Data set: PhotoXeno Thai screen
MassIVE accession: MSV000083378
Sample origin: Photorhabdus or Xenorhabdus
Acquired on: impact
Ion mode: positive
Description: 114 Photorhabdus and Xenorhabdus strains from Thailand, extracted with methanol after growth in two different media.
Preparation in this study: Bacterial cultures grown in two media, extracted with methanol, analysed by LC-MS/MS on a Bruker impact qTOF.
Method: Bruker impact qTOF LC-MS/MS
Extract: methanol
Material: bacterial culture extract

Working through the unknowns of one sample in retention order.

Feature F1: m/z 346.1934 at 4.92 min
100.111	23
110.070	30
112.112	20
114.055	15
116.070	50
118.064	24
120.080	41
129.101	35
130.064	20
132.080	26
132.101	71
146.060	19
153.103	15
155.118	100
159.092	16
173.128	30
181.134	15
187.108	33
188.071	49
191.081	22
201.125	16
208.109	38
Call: By mass alone: 116.070 C5H10NO2+, 112.112 C7H14N+, 100.111 C6H14N+. No formula scored well. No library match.

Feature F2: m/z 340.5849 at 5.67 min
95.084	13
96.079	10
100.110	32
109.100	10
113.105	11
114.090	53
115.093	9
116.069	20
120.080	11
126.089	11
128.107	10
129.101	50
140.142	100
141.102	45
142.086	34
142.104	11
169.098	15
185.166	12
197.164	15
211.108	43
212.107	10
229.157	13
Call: By mass alone: 140.142 C9H18N+, 116.069 C5H10NO2+, 113.105 C6H13N2+, 100.110 C6H14N+. No formula scored well. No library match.

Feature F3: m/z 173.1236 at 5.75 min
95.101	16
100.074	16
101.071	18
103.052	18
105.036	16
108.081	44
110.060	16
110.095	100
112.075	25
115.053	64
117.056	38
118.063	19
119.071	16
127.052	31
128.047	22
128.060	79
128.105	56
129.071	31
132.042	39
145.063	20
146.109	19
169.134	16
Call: No formula scored well. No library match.

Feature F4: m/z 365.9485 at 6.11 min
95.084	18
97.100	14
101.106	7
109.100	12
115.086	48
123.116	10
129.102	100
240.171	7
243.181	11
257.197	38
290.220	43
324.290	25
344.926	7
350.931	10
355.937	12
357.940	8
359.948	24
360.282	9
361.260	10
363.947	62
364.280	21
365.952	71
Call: By mass alone: 115.086 C5H11N2O+, 101.106 C5H13N2+, 97.100 C7H13+. No formula scored well. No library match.

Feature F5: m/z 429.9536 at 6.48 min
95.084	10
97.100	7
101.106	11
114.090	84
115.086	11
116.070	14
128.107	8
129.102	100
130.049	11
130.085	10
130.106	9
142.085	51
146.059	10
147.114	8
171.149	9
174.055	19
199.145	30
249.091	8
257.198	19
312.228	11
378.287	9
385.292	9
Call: By mass alone: 116.070 C5H10NO2+, 115.086 C5H11N2O+, 101.106 C5H13N2+, 97.100 C7H13+. No formula scored well. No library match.

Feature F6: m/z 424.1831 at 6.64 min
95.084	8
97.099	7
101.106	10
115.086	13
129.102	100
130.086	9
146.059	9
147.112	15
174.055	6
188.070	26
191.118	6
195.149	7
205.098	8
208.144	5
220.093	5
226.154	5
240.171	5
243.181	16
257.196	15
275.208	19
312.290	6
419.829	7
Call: C23H26N3O5+; most likely C23H25N3O5 as [M+H]+. No structure assigned. Class: Carboxylic acids and derivatives. A better scan would help confirm this. Estimated probability 0.89.
Peak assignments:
95.084 C7H11+
97.099 C7H13+
101.106 C5H13N2+
115.086 C5H11N2O+
130.086 C6H12NO2+
146.059 C9H8NO+
147.112 C6H15N2O2+
174.055 C10H8NO2+
188.070 C11H10NO2+
191.118 C11H15N2O+
195.149 C11H19N2O+
208.144 C11H18N3O+
226.154 C11H20N3O2+

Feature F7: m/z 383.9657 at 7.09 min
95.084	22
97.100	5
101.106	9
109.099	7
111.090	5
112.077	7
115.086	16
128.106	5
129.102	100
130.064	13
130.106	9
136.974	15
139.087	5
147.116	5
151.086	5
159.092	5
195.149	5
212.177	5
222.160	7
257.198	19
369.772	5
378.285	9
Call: By mass alone: 115.086 C5H11N2O+, 101.106 C5H13N2+. No formula scored well. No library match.

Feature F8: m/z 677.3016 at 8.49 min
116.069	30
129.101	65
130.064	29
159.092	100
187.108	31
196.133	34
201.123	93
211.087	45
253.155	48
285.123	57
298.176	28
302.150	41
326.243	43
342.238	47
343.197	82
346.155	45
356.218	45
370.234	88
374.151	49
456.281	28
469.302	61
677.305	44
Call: C36H42N6NaO6+; most likely C36H42N6O6 as [M+Na]+. No structure assigned. Another ion of the same compound would help confirm this. Estimated probability 0.89.
Peak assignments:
116.069 C5H10NO2+
130.064 C9H8N+
159.092 C10H11N2+
196.133 C11H18NO2+
211.087 C13H11N2O+
677.305 C36H42N6NaO6+ (precursor)

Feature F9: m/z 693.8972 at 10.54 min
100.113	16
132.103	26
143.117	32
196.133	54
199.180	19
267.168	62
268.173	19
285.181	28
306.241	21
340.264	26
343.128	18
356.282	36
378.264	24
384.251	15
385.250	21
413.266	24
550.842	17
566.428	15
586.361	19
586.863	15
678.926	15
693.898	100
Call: By mass alone: 132.103 C6H14NO2+, 100.113 C6H14N+. No formula scored well. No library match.
